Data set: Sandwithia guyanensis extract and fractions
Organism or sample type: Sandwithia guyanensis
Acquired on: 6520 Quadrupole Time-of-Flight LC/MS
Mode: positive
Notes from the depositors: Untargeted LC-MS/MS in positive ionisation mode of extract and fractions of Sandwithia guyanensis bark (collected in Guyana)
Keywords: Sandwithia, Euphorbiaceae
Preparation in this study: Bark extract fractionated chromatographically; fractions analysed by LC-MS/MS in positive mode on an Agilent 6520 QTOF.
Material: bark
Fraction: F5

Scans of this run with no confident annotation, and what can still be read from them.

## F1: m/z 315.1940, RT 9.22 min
55.0550 = 69 C4H7+; 69.0331 = 43 C4H5O+; 69.0704 = 46 C5H9+; 81.0698 = 53 C6H9+; 93.0703 = 100 C7H9+; 107.0859 = 98 C8H11+; 135.1169 = 53 C10H15+; 143.0842 = 58; 159.0791 = 41; 171.1170 = 54 C13H15+
What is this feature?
Ion C20H27O3+, likely [M+H]+ of C20H26O3; structure open.
Structure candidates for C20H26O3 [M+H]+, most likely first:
- 4-Oxoretinoic acid, CC(C=CC1=C(C)C(=O)CCC1(C)C)=CC=CC(C)=CC(=O)O 0.16
- CC1=C(CCc2ccoc2)C2(C)CCCC(C)(C)C2=COC1=O 0.04
- something else 0.80

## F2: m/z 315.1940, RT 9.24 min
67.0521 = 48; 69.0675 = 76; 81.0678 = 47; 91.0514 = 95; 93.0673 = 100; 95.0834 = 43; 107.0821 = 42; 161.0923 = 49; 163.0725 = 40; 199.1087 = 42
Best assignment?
The ion is C20H27O3+. Some main peaks are unassigned, so the spectrum may be mixed.

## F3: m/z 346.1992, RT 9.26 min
69.0336 = 77 C4H5O+; 93.0705 = 54 C7H9+; 99.0443 = 100 C5H7O2+; 107.0853 = 56 C8H11+; 161.0965 = 48 C11H13O+; 199.1119 = 59 C14H15O+; 213.1285 = 49; 227.1419 = 48; 229.1217 = 50 C15H17O2+; 283.1706 = 53 C19H23O2+ (CH5NO2 lost)
What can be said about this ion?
Ion C20H28NO4+, likely [M+NH4]+ of C20H24O4; structure open.

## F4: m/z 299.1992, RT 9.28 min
55.0545 = 47 C4H7+; 69.0697 = 100 C5H9+; 79.0547 = 50 C6H7+; 81.0706 = 49 C6H9+; 93.0697 = 77 C7H9+; 105.0691 = 44 C8H9+; 107.0846 = 75 C8H11+; 143.0844 = 50; 157.0995 = 57; 159.1160 = 53 C12H15+
Annotation?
Ion formula probably C20H27O2+.

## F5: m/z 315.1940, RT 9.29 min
55.0543 = 43 C4H7+; 69.0333 = 56 C4H5O+; 91.0551 = 80 C7H7+; 93.0698 = 81 C7H9+; 105.0701 = 100 C8H9+; 107.0846 = 56 C8H11+; 119.0853 = 57 C9H11+; 143.0849 = 48 C11H11+; 157.1006 = 48 C12H13+; 171.1176 = 66 C13H15+
Best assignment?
Ion C20H27O3+, likely [M+H]+ of C20H26O3; structure open.
Structure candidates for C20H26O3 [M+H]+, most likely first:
- 4-Oxoretinoic acid, CC(C=CC1=C(C)C(=O)CCC1(C)C)=CC=CC(C)=CC(=O)O 0.16
- something else 0.84

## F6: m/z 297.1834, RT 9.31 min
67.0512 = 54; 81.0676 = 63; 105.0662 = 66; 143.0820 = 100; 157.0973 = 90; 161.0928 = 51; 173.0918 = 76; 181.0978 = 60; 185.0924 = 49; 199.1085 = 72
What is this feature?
Ion formula probably C20H25O2+. Some main peaks are unassigned, so the spectrum may be mixed.

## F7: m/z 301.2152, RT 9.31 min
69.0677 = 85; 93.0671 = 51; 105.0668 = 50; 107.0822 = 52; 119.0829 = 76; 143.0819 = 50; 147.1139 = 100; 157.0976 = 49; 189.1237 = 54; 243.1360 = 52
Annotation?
Ion formula probably C20H29O2+. Some main peaks are unassigned, so the spectrum may be mixed.

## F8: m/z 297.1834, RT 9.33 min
55.0539 = 51 C4H7+; 69.0699 = 48 C5H9+; 79.0551 = 74 C6H7+; 91.0539 = 42 C7H7+; 105.0699 = 54 C8H9+; 129.0695 = 44 C10H9+; 157.1014 = 100 C12H13+; 171.0808 = 44 C12H11O+; 185.0964 = 48 C13H13O+; 195.0807 = 47 C14H11O+
Annotation?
Ion formula probably C20H25O2+.

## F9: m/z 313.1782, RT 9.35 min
67.0529 = 53; 79.0545 = 89 C6H7+; 95.0859 = 67 C7H11+; 119.0863 = 65 C9H11+; 133.1000 = 53; 173.0952 = 100; 183.1167 = 66 C14H15+; 199.1116 = 59 C14H15O+; 203.1089 = 82; 213.0932 = 79
Which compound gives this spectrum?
Ion formula probably C20H25O3+.

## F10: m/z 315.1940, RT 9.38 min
55.0540 = 46 C4H7+; 81.0697 = 46 C6H9+; 91.0540 = 67 C7H7+; 93.0697 = 64 C7H9+; 105.0701 = 52 C8H9+; 107.0854 = 100 C8H11+; 119.0856 = 81 C9H11+; 121.1006 = 70; 143.0857 = 50 C11H11+; 157.1010 = 46 C12H13+
Annotation?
Ion C20H27O3+, likely [M+H]+ of C20H26O3; structure open.
Structure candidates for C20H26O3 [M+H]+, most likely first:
- 4-Oxoretinoic acid, CC(C=CC1=C(C)C(=O)CCC1(C)C)=CC=CC(C)=CC(=O)O 0.29
- something else 0.71

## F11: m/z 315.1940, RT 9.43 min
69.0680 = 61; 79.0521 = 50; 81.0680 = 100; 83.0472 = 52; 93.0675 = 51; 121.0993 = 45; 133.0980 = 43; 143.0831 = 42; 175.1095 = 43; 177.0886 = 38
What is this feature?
The ion is C20H27O3+. Some main peaks are unassigned, so the spectrum may be mixed.

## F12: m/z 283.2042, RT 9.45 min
77.0385 = 51 C6H5+; 81.0706 = 59 C6H9+; 105.0697 = 88 C8H9+; 107.0850 = 58 C8H11+; 119.0856 = 100 C9H11+; 143.0865 = 44 C11H11+; 157.1006 = 57 C12H13+; 159.0813 = 47 C11H11O+; 183.0807 = 49 C13H11O+; 199.1114 = 56 C14H15O+ (C6H12 lost)
What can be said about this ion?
Ion formula probably C20H27O+.

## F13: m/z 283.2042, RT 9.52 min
67.0547 = 50 C5H7+; 69.0336 = 40 C4H5O+; 69.0703 = 54 C5H9+; 91.0538 = 50 C7H7+; 93.0701 = 100 C7H9+; 105.0702 = 87 C8H9+; 121.1018 = 41; 131.0864 = 49 C10H11+; 159.1179 = 47; 185.0962 = 44 C13H13O+ (C7H14 lost)
Identity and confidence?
Ion formula probably C20H27O+.
Structure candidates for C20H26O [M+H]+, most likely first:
- CC(C#CC=C(C)C=CC1=C(C)CCCC1(C)C)=CC=O 0.13
- CC(C=CC=C(C)C1=CC2=C(C1)C(C)(C)CCC2)=CC=O 0.10
- something else 0.77

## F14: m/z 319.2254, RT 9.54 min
55.0548 = 76 C4H7+; 67.0549 = 59 C5H7+; 69.0702 = 71 C5H9+; 79.0546 = 65 C6H7+; 93.0702 = 91 C7H9+; 95.0853 = 77 C7H11+; 97.0658 = 100 C6H9O+; 107.0850 = 84 C8H11+; 109.1029 = 65; 123.1170 = 81 C9H15+
What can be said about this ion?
Ion C20H31O3+, likely [M+H]+ of C20H30O3; structure open.

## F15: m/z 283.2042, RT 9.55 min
55.0546 = 92 C4H7+; 81.0702 = 71 C6H9+; 91.0542 = 76 C7H7+; 105.0698 = 91 C8H9+; 119.0858 = 77 C9H11+; 131.0853 = 64 C10H11+; 133.1010 = 89 C10H13+; 145.1009 = 75 C11H13+; 157.1001 = 100; 185.0954 = 94 C13H13O+ (C7H14 lost)
Which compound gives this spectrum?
The ion is C20H27O+.

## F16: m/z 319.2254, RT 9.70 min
55.0535 = 100 C4H7+; 69.0700 = 83 C5H9+; 91.0550 = 68 C7H7+; 93.0693 = 64 C7H9+; 95.0851 = 100 C7H11+; 107.0850 = 88 C8H11+; 119.0852 = 69 C9H11+; 121.0999 = 65; 149.0954 = 65 C10H13O+; 163.1112 = 67 C11H15O+
Which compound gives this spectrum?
Ion C20H31O3+, likely [M+H]+ of C20H30O3; structure open.

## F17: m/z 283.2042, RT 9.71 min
55.0549 = 82 C4H7+; 79.0535 = 72 C6H7+; 93.0698 = 65 C7H9+; 105.0701 = 92 C8H9+; 107.0849 = 95 C8H11+; 141.0682 = 67; 143.0847 = 100 C11H11+; 149.0950 = 65; 157.0996 = 100; 159.1167 = 84 C12H15+
Identity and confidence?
Ion formula probably C20H27O+.

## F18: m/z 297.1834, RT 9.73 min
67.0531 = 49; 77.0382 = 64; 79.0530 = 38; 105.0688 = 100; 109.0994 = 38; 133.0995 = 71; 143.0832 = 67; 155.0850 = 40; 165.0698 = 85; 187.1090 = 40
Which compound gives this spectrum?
The ion is C20H25O2+. Some main peaks are unassigned, so the spectrum may be mixed.

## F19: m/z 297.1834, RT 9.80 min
57.0697 = 46 C4H9+; 91.0538 = 53 C7H7+; 105.0710 = 100; 119.0861 = 50 C9H11+; 129.0706 = 52 C10H9+; 131.0857 = 55 C10H11+; 143.0848 = 64 C11H11+; 159.0806 = 44 C11H11O+; 161.0962 = 64 C11H13O+; 165.0700 = 47 C13H9+
Identity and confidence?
The ion is C20H25O2+.

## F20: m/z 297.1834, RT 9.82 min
55.0538 = 74 C4H7+; 69.0328 = 49 C4H5O+; 91.0540 = 88 C7H7+; 93.0698 = 56 C7H9+; 105.0704 = 100 C8H9+; 131.0849 = 64 C10H11+; 137.0957 = 69 C9H13O+; 143.0843 = 54; 185.0954 = 48 C13H13O+; 211.1115 = 70 C15H15O+ (C5H10O lost)
Best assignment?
Ion formula probably C20H25O2+.

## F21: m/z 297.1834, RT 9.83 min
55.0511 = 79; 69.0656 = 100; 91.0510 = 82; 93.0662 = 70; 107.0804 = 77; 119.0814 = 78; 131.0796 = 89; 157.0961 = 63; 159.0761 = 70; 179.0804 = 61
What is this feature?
Ion formula probably C20H25O2+. Some main peaks are unassigned, so the spectrum may be mixed.

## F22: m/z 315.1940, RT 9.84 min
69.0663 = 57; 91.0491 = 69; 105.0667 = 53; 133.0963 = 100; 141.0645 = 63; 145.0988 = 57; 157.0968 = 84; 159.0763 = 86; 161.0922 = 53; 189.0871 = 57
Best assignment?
The ion is C20H27O3+. Some main peaks are unassigned, so the spectrum may be mixed.

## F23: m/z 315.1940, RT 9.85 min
57.0693 = 71 C4H9+; 67.0542 = 100 C5H7+; 69.0699 = 82 C5H9+; 81.0704 = 95 C6H9+; 95.0850 = 93 C7H11+; 107.0852 = 79 C8H11+; 157.1006 = 93 C12H13+; 189.0899 = 70; 201.1271 = 98 C14H17O+; 213.1259 = 78
Identity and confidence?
Ion C20H27O3+, likely [M+H]+ of C20H26O3; structure open.

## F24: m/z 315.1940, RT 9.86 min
69.0333 = 47 C4H5O+; 69.0696 = 49 C5H9+; 95.0852 = 52 C7H11+; 105.0693 = 52 C8H9+; 107.0854 = 100 C8H11+; 143.0841 = 57; 173.0953 = 56 C12H13O+; 189.0910 = 93 C12H13O2+; 201.1279 = 62 C14H17O+; 241.1226 = 50 C16H17O2+ (C4H10O lost)
What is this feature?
Ion formula probably C20H27O3+.

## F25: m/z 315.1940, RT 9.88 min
55.0546 = 60 C4H7+; 69.0704 = 100 C5H9+; 95.0863 = 47 C7H11+; 133.1013 = 47 C10H13+; 147.0801 = 55 C10H11O+; 157.1003 = 40 C12H13+; 173.0952 = 47; 189.0908 = 72 C12H13O2+; 201.1286 = 44; 203.1064 = 40 C13H15O2+
Best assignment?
Ion C20H27O3+, likely [M+H]+ of C20H26O3; structure open.
Structure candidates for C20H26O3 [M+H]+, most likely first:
- 4-Oxoretinoic acid, CC(C=CC1=C(C)C(=O)CCC1(C)C)=CC=CC(C)=CC(=O)O 0.16
- Lanugone A, C=CCC1C(=O)C2=C(C(=O)C1O)C1(C)CCCC(C)(C)C1C=C2 0.04
- something else 0.80

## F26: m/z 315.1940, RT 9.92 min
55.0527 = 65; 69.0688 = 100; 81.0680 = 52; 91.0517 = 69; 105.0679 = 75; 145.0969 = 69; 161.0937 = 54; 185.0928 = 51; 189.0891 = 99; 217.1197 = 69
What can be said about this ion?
The ion is C20H27O3+. Some main peaks are unassigned, so the spectrum may be mixed.

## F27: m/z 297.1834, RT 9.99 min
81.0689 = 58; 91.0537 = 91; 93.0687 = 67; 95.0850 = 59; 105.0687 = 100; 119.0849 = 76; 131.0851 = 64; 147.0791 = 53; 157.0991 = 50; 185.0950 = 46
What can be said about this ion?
The ion is C20H25O2+. A better scan would help confirm this.

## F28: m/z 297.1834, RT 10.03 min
55.0537 = 70 C4H7+; 67.0548 = 76 C5H7+; 69.0700 = 55 C5H9+; 91.0541 = 100 C7H7+; 93.0697 = 78 C7H9+; 105.0706 = 58 C8H9+; 128.0618 = 43 C10H8+•; 157.1014 = 46 C12H13+; 159.0807 = 53 C11H11O+; 171.1168 = 42 C13H15+
Identity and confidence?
[M+H]+ of C20H24O2; best candidate, uncertain: Exemestane, C=C1CC2C(CCC3(C)C(=O)CCC23)C2(C)C=CC(=O)C=C12. A better scan would help confirm this.
Structure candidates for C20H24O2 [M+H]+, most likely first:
- Exemestane, C=C1CC2C(CCC3(C)C(=O)CCC23)C2(C)C=CC(=O)C=C12 0.52
- something else 0.48

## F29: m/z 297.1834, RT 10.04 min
55.0539 = 72 C4H7+; 69.0709 = 100 C5H9+; 91.0537 = 84 C7H7+; 93.0695 = 56 C7H9+; 133.1000 = 55; 142.0772 = 57 C11H10+•; 156.0928 = 57 C12H12+•; 157.1000 = 67; 171.1173 = 57 C13H15+; 185.0968 = 73 C13H13O+
Annotation?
Ion formula probably C20H25O2+.

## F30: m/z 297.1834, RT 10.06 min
55.0538 = 46 C4H7+; 69.0701 = 48 C5H9+; 93.0700 = 49 C7H9+; 95.0854 = 56 C7H11+; 107.0854 = 85 C8H11+; 143.0860 = 57 C11H11+; 157.1002 = 100; 169.1011 = 46 C13H13+; 185.0953 = 57 C13H13O+; 199.1133 = 74
Best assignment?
The ion is C20H25O2+.
Structure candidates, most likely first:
- Exemestane, C=C1CC2C(CCC3(C)C(=O)CCC23)C2(C)C=CC(=O)C=C12 as [M+H]+ 0.24
- Dehydroandrographolide, C=C1CCC2C(C)(CO)C(O)CCC2(C)C1CC=C1C=COC1=O as [M+H-2H2O]+ 0.03
- something else 0.73
